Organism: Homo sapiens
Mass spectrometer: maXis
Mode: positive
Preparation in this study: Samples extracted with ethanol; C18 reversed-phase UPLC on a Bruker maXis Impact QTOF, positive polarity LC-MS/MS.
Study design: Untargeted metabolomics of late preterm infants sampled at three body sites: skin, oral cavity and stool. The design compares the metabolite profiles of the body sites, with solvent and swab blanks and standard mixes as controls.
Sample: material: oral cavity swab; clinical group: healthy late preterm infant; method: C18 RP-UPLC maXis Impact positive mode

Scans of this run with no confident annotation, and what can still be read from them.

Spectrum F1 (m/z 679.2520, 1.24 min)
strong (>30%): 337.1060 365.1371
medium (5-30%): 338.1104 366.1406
Formula candidates: C40H39O10+ (score 0.15, explains 97%).

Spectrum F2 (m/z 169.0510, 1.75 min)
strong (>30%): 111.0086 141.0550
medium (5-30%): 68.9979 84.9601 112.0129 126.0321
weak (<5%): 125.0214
[M+H]+ of C8H8O4; best candidate, uncertain: 2,6-Dimethoxyquinone, COC1=CC(=O)C=C(OC)C1=O. Class: Organooxygen compounds. Estimated probability 0.60.
Peaks: 141.0550 = C7H9O3+ (loss of CO); 111.0086 = C5H3O3+ (loss of C3H6O); 68.9979 = C3HO2+ (loss of C5H8O2)
Chance of each structure for C8H8O4 [M+H]+: 2,6-Dimethoxyquinone, COC1=CC(=O)C=C(OC)C1=O (0.60); 2,5-Dimethoxy-1,4-benzoquinone, COC1=CC(=O)C(OC)=CC1=O (0.14); 4,5-dimethoxycyclohexa-3,5-diene-1,2-dione, COC1=CC(=O)C(=O)C=C1OC (0.05); 3,5-dimethoxycyclohexa-3,5-diene-1,2-dione, COC1=CC(=O)C(=O)C(OC)=C1 (0.04); not listed (0.17)

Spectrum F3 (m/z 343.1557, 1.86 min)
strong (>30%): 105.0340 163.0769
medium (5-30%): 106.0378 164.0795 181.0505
[M+H]+ of C20H22O5; best candidate, uncertain: Di(propylene glycol) dibenzoate, CC(COCC(C)OC(=O)c1ccccc1)OC(=O)c1ccccc1. Class: Benzene and substituted derivatives. Estimated probability 0.60.
Peaks: 181.0505 = C9H9O4+ (loss of C11H14O); 163.0769 = C10H11O2+ (loss of C10H12O3); 105.0340 = C7H5O+
Chance of each structure for C20H22O5 [M+H]+: Di(propylene glycol) dibenzoate, CC(COCC(C)OC(=O)c1ccccc1)OC(=O)c1ccccc1 (0.60); 2-(2-benzoyloxypropoxy)propyl benzoate, CC(COC(=O)c1ccccc1)OCC(C)OC(=O)c1ccccc1 (0.11); 3-(3-benzoyloxypropoxy)propyl benzoate, O=C(OCCCOCCCOC(=O)c1ccccc1)c1ccccc1 (0.10); 2-(1-benzoyloxypropan-2-yloxy)propyl benzoate, CC(COC(=O)c1ccccc1)OC(C)COC(=O)c1ccccc1 (0.09); not listed (0.10)

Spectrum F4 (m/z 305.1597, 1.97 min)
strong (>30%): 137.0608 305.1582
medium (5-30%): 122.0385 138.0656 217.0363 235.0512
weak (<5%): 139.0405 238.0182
[M+Na]+ of C12H26O7, probably Hexaethylene glycol, OCCOCCOCCOCCOCCOCCO. Another ion of the same compound would help confirm this. Estimated probability 0.75.
Peaks: 305.1582 = precursor; 139.0405 = C7H7O3+ (loss of C5H19NaO4); 137.0608 = C8H9O2+ (loss of C4H17NaO5)

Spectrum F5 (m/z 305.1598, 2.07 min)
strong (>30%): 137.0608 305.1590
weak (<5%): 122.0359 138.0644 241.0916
[M+Na]+ of C12H26O7, probably Hexaethylene glycol, OCCOCCOCCOCCOCCOCCO. Another ion of the same compound would help confirm this. Estimated probability 0.78.
Peaks: 305.1590 = precursor; 137.0608 = C8H9O2+ (loss of C4H17NaO5)

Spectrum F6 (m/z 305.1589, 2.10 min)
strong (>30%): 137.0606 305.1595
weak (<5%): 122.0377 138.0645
[M+Na]+ of C12H26O7, probably Hexaethylene glycol, OCCOCCOCCOCCOCCOCCO. Another ion of the same compound would help confirm this. Estimated probability 0.80.
Peaks: 305.1595 = precursor; 137.0606 = C8H9O2+ (loss of C4H17NaO5)

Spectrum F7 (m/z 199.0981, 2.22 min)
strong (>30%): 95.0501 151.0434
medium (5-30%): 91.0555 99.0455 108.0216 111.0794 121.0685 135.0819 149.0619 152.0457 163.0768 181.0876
Likely formula C10H14O4 ([M+H]+, ion C10H15O4+). Much of the strong signal is not assigned to this ion.

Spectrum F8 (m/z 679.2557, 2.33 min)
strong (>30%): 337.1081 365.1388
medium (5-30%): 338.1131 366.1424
Formula candidates: C33H43O15+ (score 0.17, explains 100%); C40H39O10+ (score 0.09, explains 100%).

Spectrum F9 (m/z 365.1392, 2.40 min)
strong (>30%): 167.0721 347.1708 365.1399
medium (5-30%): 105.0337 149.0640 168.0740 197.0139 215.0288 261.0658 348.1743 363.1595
Ion formula probably C20H22NaO5+. Another ion of the same compound would help confirm this. Estimated probability 0.75.
Peaks: 365.1399 = precursor; 167.0721 = C9H11O3+ (loss of C11H11NaO2); 105.0337 = C7H5O+

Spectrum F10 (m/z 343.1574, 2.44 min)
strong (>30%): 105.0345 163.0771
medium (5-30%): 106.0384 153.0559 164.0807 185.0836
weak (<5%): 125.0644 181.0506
[M+H]+ of C20H22O5; best candidate, uncertain: Di(propylene glycol) dibenzoate, CC(COCC(C)OC(=O)c1ccccc1)OC(=O)c1ccccc1. Estimated probability 0.60.
Peaks: 181.0506 = C9H9O4+ (loss of C11H14O); 163.0771 = C10H11O2+ (loss of C10H12O3); 153.0559 = C8H9O3+ (loss of C12H14O2); 105.0345 = C7H5O+
Chance of each structure for C20H22O5 [M+H]+: Di(propylene glycol) dibenzoate, CC(COCC(C)OC(=O)c1ccccc1)OC(=O)c1ccccc1 (0.60); 2-(2-benzoyloxypropoxy)propyl benzoate, CC(COC(=O)c1ccccc1)OCC(C)OC(=O)c1ccccc1 (0.11); 3-(3-benzoyloxypropoxy)propyl benzoate, O=C(OCCCOCCCOC(=O)c1ccccc1)c1ccccc1 (0.10); 2-(1-benzoyloxypropan-2-yloxy)propyl benzoate, CC(COC(=O)c1ccccc1)OC(C)COC(=O)c1ccccc1 (0.09); not listed (0.10)

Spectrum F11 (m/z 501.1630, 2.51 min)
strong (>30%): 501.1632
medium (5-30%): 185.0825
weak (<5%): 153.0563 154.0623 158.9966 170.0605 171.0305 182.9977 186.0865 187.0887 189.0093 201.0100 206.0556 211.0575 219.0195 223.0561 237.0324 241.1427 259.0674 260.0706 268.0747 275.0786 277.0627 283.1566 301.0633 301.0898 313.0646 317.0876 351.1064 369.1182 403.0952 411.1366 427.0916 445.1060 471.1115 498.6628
Tentatively Kelampayoside A, COc1cc(OC2OC(COC3OCC(O)(CO)C3O)C(O)C(O)C2O)cc(OC)c1OC or a related isomer (C20H30O13, [M+Na]+). This scan alone may not settle the call. Estimated probability 0.57.
Peaks: 501.1632 = precursor; 471.1115 = C18H24NaO13+ (loss of C2H6); 283.1566 = C15H23O5+; 275.0786 = C11H15O8+; 259.0674 = C7H15O10+; 211.0575 = C8H12NaO5+; 185.0825 = C9H13O4+; 171.0305 = C7H7O5+; 153.0563 = C8H9O3+

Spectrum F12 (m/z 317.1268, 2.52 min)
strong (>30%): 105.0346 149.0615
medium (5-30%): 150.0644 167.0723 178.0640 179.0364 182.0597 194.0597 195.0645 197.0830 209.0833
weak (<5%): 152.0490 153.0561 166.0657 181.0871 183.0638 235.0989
[M+H]+ of C18H18O5, probably Diethylene glycol dibenzoate, O=C(OCCOCCOC(=O)c1ccccc1)c1ccccc1. What was isolated is the M+2 isotope of that ion. Estimated probability 0.79.

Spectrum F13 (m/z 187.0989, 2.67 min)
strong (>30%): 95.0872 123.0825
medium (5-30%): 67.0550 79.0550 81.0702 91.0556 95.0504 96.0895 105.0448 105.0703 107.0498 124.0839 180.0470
Likely formula C9H14O4 ([M+H]+, ion C9H15O4+). This scan alone may not settle the call. Estimated probability 0.81.
Peaks: 123.0825 = C8H11O+ (loss of CH2O2 + H2O); 107.0498 = C7H7O+ (loss of C2H8O3); 105.0703 = C8H9+ (loss of CH6O4); 95.0872 = C7H11+ (loss of C2H4O4); 95.0504 = C6H7O+ (loss of C3H8O3); 91.0556 = C7H7+ (loss of C2H8O4); 81.0702 = C6H9+ (loss of C3H6O4); 79.0550 = C6H7+ (loss of C3H8O4); 67.0550 = C5H7+ (loss of C4H8O4)

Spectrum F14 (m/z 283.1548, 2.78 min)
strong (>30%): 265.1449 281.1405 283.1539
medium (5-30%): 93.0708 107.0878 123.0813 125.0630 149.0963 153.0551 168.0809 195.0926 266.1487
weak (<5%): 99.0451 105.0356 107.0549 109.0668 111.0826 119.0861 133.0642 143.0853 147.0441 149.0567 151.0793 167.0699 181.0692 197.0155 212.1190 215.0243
Ion formula probably C15H23O5+. This scan alone may not settle the call. Estimated probability 0.68.
Peaks: 283.1539 = precursor; 265.1449 = C15H21O4+ (loss of H2O); 167.0699 = C9H11O3+ (loss of C6H12O2); 153.0551 = C8H9O3+ (loss of C7H14O2); 149.0963 = C10H13O+ (loss of C5H10O4); 147.0441 = C9H7O2+ (loss of C6H16O3); 143.0853 = C11H11+ (loss of C4H12O5); 133.0642 = C9H9O+ (loss of C6H14O4); 123.0813 = C8H11O+ (loss of C7H12O4); 119.0861 = C9H11+ (loss of C6H12O5); 109.0668 = C7H9O+ (loss of C8H14O4); 99.0451 = C5H7O2+ (loss of C10H16O3); 93.0708 = C7H9+ (loss of C8H14O5)

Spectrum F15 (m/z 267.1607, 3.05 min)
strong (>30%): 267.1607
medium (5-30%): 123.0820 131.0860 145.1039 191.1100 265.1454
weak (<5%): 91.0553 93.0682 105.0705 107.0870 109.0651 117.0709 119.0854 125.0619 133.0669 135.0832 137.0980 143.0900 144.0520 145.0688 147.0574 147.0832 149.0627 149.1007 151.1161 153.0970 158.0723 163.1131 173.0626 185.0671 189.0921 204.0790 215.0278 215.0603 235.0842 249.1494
Ion formula C15H23O4+; adduct and structure open.
